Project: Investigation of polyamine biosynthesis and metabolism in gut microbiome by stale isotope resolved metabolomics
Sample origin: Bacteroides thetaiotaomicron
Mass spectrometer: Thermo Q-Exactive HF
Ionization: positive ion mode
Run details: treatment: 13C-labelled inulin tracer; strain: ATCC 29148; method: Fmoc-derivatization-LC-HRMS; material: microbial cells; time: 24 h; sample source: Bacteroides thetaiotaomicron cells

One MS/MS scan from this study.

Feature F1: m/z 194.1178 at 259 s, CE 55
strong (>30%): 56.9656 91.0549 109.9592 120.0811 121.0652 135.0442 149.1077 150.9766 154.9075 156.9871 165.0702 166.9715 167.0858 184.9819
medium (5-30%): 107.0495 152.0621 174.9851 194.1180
Ion formula probably C11H16NO2+. This spectrum alone may not be enough to confirm it. Much of the strong signal is not assigned to this ion.
